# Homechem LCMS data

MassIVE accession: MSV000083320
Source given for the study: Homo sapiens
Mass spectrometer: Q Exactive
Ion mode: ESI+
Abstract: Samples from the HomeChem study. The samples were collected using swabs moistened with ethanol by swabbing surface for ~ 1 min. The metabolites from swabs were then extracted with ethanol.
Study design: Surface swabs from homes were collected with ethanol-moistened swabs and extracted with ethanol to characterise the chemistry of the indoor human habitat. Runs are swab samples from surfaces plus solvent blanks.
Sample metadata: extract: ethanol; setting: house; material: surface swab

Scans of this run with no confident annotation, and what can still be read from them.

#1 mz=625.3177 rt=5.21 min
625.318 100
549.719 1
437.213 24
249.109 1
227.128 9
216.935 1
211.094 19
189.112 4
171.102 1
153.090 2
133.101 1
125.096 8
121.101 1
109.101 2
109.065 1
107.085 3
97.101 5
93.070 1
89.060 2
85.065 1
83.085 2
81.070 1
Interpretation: Best ion formula, uncertain: C30H50NaO12+.
Annotated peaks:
81.070: C6H9+
83.085: C6H11+
85.065: C5H9O+
89.060: C4H9O2+
93.070: C7H9+
97.101: C7H13+
107.085: C8H11+
109.065: C7H9O+
109.101: C8H13+
121.101: C9H13+
133.101: C10H13+
153.090: C9H13O2+
171.102: C9H15O3+
189.112: C9H17O4+
211.094: C9H16NaO4+
227.128: C12H19O4+
249.109: C12H18NaO4+
437.213: C21H34NaO8+
625.318: C30H50NaO12+ (precursor)

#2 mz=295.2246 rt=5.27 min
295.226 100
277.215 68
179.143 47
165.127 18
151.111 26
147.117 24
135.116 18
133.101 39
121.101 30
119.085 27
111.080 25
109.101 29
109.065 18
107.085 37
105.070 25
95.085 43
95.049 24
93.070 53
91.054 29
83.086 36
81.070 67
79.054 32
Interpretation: Ion C18H31O3+, likely [M+H]+ of C18H30O3; structure open. Confidence 0.94.
Annotated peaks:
79.054: C6H7+
81.070: C6H9+
83.086: C6H11+
91.054: C7H7+
93.070: C7H9+
95.049: C6H7O+
95.085: C7H11+
105.070: C8H9+
107.085: C8H11+
109.065: C7H9O+
109.101: C8H13+
111.080: C7H11O+
119.085: C9H11+
121.101: C9H13+
133.101: C10H13+
135.116: C10H15+
147.117: C11H15+
151.111: C10H15O+
165.127: C11H17O+
179.143: C12H19O+
277.215: C18H29O2+ (loss of H2O)
295.226: C18H31O3+ (precursor)

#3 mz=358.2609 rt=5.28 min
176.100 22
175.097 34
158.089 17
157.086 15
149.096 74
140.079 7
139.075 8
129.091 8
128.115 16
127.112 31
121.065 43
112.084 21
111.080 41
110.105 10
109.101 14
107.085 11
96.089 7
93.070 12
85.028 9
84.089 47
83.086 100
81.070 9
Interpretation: Fragments with one fitting formula: 157.086 C8H13O3+, 149.096 C10H13O+, 129.091 C7H13O2+, 127.112 C8H15O+, 121.065 C8H9O+, 111.080 C7H11O+, 109.101 C8H13+, 107.085 C8H11+, 93.070 C7H9+, 85.028 C4H5O2+, 83.086 C6H11+, 81.070 C6H9+.

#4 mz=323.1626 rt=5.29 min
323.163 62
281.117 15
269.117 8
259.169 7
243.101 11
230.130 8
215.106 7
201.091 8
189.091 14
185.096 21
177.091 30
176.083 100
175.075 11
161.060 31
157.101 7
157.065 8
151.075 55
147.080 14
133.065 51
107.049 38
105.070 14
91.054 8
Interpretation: Fragments with one fitting formula: 157.101 C12H13+, 107.049 C7H7O+, 105.070 C8H9+, 91.054 C7H7+. Tentative formulas, best first: C21H23O3+ 0.47.

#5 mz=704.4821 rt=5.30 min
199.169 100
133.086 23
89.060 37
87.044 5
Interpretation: Fragments with one fitting formula: 133.086 C6H13O3+, 89.060 C4H9O2+. Often a marker: 133.086 (polyethylene glycol unit), 89.060 (polyethylene glycol unit); isomers are possible. Tentative formulas, best first: C39H66N3O8+ 0.09.

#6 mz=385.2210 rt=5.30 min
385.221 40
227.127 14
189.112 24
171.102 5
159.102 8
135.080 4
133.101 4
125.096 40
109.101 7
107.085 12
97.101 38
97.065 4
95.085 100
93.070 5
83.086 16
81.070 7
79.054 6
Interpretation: Tentative formulas, best first: C20H33O7+ 0.85. If C20H33O7+: fragment formulas: 227.127 C12H19O4+, 189.112 C9H17O4+, 171.102 C9H15O3+, 159.102 C8H15O3+, 133.101 C10H13+, 109.101 C8H13+, 107.085 C8H11+, 97.101 C7H13+, 97.065 C6H9O+, 95.085 C7H11+, 93.070 C7H9+, 83.086 C6H11+, 81.070 C6H9+, 79.054 C6H7+.

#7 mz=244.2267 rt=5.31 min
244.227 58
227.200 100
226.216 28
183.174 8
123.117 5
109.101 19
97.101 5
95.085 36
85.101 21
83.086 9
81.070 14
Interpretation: [M+H]+ of C14H29NO2; a weak lead is N-lauroylethanolamine, CCCCCCCCCCCC(=O)NCCO or something close to it. Likely class: Organonitrogen compounds. Confidence 0.52.
Annotated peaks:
81.070: C6H9+
83.086: C6H11+
85.101: C6H13+
95.085: C7H11+
97.101: C7H13+
109.101: C8H13+
123.117: C9H15+
183.174: C12H23O+ (loss of C2H7NO)
226.216: C14H28NO+ (loss of H2O)
227.200: C14H27O2+ (loss of NH3)
244.227: C14H30NO2+ (precursor)
Possible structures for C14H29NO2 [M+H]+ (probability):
52% N-lauroylethanolamine, CCCCCCCCCCCC(=O)NCCO
11% N-(3-hydroxypropyl)undecanamide, CCCCCCCCCCC(=O)NCCCO
5% 2-aminoethyl dodecanoate, CCCCCCCCCCCC(=O)OCCN
32% other

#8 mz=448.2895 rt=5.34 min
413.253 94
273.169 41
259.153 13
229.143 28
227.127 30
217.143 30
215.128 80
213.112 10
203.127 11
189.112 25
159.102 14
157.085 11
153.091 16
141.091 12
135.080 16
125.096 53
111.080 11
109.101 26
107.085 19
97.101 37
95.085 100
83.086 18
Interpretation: Best ion formula, uncertain: C22H42NO8+. Confidence 0.62.
Annotated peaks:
83.086: C6H11+
95.085: C7H11+
97.101: C7H13+
107.085: C8H11+
109.101: C8H13+
111.080: C7H11O+
141.091: C8H13O2+
153.091: C9H13O2+
157.085: C8H13O3+
159.102: C8H15O3+
189.112: C9H17O4+
203.127: C10H19O4+
213.112: C11H17O4+
215.128: C11H19O4+
217.143: C11H21O4+
227.127: C12H19O4+
229.143: C12H21O4+
259.153: C13H23O5+
273.169: C14H25O5+
413.253: C22H37O7+ (loss of H2O + NH3)

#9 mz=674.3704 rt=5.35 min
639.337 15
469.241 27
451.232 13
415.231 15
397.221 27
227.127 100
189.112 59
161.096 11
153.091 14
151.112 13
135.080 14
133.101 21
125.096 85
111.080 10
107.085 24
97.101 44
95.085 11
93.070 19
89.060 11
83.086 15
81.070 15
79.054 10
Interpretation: Fragments with one fitting formula: 151.112 C10H15O+, 133.101 C10H13+, 111.080 C7H11O+, 107.085 C8H11+, 97.101 C7H13+, 95.085 C7H11+, 93.070 C7H9+, 89.060 C4H9O2+, 83.086 C6H11+, 81.070 C6H9+, 79.054 C6H7+. Tentative formulas, best first: C31H57NNaO13+ 0.11.

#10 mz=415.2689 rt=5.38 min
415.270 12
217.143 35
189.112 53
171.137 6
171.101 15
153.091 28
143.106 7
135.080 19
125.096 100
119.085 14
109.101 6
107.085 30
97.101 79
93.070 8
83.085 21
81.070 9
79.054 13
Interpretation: Best ion formula, uncertain: C22H39O7+. This ion alone may not settle the call. Confidence 0.86.
Annotated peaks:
79.054: C6H7+
81.070: C6H9+
83.085: C6H11+
93.070: C7H9+
97.101: C7H13+
107.085: C8H11+
109.101: C8H13+
119.085: C9H11+
143.106: C8H15O2+
153.091: C9H13O2+
171.101: C9H15O3+
171.137: C10H19O2+
189.112: C9H17O4+
217.143: C11H21O4+
415.270: C22H39O7+ (precursor)

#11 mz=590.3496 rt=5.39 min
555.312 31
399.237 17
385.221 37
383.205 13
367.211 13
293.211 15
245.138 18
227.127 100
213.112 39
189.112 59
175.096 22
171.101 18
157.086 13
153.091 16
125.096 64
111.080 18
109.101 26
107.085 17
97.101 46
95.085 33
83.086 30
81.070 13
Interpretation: Neutral losses: H2O + NH3 to 555.312. Fragments with one fitting formula: 171.101 C9H15O3+, 157.086 C8H13O3+, 111.080 C7H11O+, 109.101 C8H13+, 107.085 C8H11+, 97.101 C7H13+, 95.085 C7H11+, 83.086 C6H11+, 81.070 C6H9+.

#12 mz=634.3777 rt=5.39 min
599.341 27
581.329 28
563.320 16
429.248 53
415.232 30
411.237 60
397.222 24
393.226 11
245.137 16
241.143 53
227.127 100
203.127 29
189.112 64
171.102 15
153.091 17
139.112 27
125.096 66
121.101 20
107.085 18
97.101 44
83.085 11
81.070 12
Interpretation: Best ion formula, uncertain: C31H56NO12+.
Annotated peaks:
81.070: C6H9+
83.085: C6H11+
97.101: C7H13+
107.085: C8H11+
121.101: C9H13+
139.112: C9H15O+
153.091: C9H13O2+
171.102: C9H15O3+
189.112: C9H17O4+
203.127: C10H19O4+
227.127: C12H19O4+
241.143: C13H21O4+
245.137: C12H21O5+
397.222: C21H33O7+
411.237: C22H35O7+
415.232: C21H35O8+
429.248: C22H37O8+
563.320: C31H47O9+ (loss of H9NO3)
581.329: C31H49O10+ (loss of 2 H2O + NH3)
599.341: C31H51O11+ (loss of H2O + NH3)

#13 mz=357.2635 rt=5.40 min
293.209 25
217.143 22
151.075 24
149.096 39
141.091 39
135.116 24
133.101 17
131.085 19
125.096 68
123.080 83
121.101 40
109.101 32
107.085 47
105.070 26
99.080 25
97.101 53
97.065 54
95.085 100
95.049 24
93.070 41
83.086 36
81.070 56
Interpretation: Ion C20H37O5+, likely [M+H]+ of C20H36O5; structure open. Confidence 0.74.
Annotated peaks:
81.070: C6H9+
83.086: C6H11+
93.070: C7H9+
95.049: C6H7O+
95.085: C7H11+
97.065: C6H9O+
97.101: C7H13+
99.080: C6H11O+
105.070: C8H9+
107.085: C8H11+
109.101: C8H13+
121.101: C9H13+
123.080: C8H11O+
131.085: C10H11+
133.101: C10H13+
135.116: C10H15+
141.091: C8H13O2+
149.096: C10H13O+
151.075: C9H11O2+
217.143: C11H21O4+

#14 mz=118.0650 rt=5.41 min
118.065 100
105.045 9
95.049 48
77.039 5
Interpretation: Best ion formula, uncertain: C8H8N+.

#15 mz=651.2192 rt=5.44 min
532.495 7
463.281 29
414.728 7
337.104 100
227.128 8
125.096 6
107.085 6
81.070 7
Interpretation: Best ion formula, uncertain: C36H36NaO10+. Confidence 0.72.
Annotated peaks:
81.070: C6H9+
107.085: C8H11+
227.128: C12H19O4+
337.104: C18H18NaO5+

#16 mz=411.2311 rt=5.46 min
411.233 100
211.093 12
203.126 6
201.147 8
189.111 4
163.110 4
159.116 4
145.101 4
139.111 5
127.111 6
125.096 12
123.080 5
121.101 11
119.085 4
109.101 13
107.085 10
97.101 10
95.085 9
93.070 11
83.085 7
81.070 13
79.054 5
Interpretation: Fragments with one fitting formula: 145.101 C11H13+, 139.111 C9H15O+, 123.080 C8H11O+, 121.101 C9H13+, 119.085 C9H11+, 109.101 C8H13+, 107.085 C8H11+, 97.101 C7H13+, 95.085 C7H11+, 93.070 C7H9+, 83.085 C6H11+, 81.070 C6H9+, 79.054 C6H7+.

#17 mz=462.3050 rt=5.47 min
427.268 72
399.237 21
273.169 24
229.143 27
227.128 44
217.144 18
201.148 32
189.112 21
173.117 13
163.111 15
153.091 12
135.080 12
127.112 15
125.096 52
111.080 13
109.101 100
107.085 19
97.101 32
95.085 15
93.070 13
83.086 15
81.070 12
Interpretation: Ion C23H44NO8+, likely [M+NH4]+ of C23H40O8; structure open. Confidence 0.79.
Annotated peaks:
81.070: C6H9+
83.086: C6H11+
93.070: C7H9+
95.085: C7H11+
97.101: C7H13+
107.085: C8H11+
109.101: C8H13+
111.080: C7H11O+
127.112: C8H15O+
153.091: C9H13O2+
163.111: C11H15O+
173.117: C9H17O3+
189.112: C9H17O4+
201.148: C11H21O3+
217.144: C11H21O4+
227.128: C12H19O4+
229.143: C12H21O4+
273.169: C14H25O5+
399.237: C21H35O7+ (loss of C2H9NO)
427.268: C23H39O7+ (loss of H2O + NH3)

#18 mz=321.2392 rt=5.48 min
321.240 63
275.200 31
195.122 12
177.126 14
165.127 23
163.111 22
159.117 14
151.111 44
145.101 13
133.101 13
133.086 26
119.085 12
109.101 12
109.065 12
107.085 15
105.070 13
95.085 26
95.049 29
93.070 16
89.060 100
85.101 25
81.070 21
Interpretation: Ion C18H34NaO3+, likely [M+Na]+ of C18H34O3; structure open. This ion alone may not settle the call. Confidence 0.71.
Annotated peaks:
81.070: C6H9+
85.101: C6H13+
93.070: C7H9+
95.049: C6H7O+
95.085: C7H11+
105.070: C8H9+
107.085: C8H11+
109.065: C7H9O+
109.101: C8H13+
119.085: C9H11+
133.101: C10H13+
145.101: C11H13+
151.111: C10H15O+
159.117: C12H15+
163.111: C11H15O+
165.127: C11H17O+
321.240: C18H34NaO3+ (precursor)

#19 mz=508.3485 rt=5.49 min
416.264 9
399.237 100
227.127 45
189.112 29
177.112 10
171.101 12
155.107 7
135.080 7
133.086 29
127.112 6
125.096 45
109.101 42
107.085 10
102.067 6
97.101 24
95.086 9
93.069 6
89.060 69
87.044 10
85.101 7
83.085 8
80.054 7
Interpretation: Fragments with one fitting formula: 171.101 C9H15O3+, 155.107 C9H15O2+, 133.086 C6H13O3+, 127.112 C8H15O+, 109.101 C8H13+, 107.085 C8H11+, 97.101 C7H13+, 95.086 C7H11+, 93.069 C7H9+, 89.060 C4H9O2+, 87.044 C4H7O2+, 85.101 C6H13+, 83.085 C6H11+. Often a marker: 133.086 (polyethylene glycol unit), 89.060 (polyethylene glycol unit); isomers are possible. Tentative formulas, best first: C25H50NO9+ 0.25.

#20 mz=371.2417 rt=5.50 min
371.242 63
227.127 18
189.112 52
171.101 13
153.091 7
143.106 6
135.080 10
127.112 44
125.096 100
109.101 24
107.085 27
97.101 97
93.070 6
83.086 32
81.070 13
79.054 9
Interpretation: Ion C20H35O6+, likely [M+H]+ of C20H34O6; structure open. Confidence 0.81.
Annotated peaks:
79.054: C6H7+
81.070: C6H9+
83.086: C6H11+
93.070: C7H9+
97.101: C7H13+
107.085: C8H11+
109.101: C8H13+
127.112: C8H15O+
143.106: C8H15O2+
153.091: C9H13O2+
171.101: C9H15O3+
189.112: C9H17O4+
227.127: C12H19O4+
371.242: C20H35O6+ (precursor)

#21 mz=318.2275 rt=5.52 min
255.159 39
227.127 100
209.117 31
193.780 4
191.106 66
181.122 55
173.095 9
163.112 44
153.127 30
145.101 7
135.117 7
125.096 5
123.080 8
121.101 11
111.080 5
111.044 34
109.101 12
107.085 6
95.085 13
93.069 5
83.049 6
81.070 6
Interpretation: Ion C16H32NO5+, likely [M+NH4]+ of C16H28O5; structure open. Some main peaks are unassigned, so the spectrum may be mixed.

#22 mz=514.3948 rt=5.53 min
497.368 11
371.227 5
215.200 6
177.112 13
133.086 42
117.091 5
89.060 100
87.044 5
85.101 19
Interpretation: Tentatively CCCCCCCCCOCCOCCOCCOCCOCCOCCOCCOCCO (C25H52O9, [M+NH4]+). Confidence 0.65.
Annotated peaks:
85.101: C6H13+
87.044: C4H7O2+
89.060: C4H9O2+
117.091: C6H13O2+
133.086: C6H13O3+
177.112: C8H17O4+
215.200: C13H27O2+
371.227: C16H35O9+
497.368: C25H53O9+ (loss of NH3)
Possible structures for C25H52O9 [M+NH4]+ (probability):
65% CCCCCCCCCOCCOCCOCCOCCOCCOCCOCCOCCO
35% other
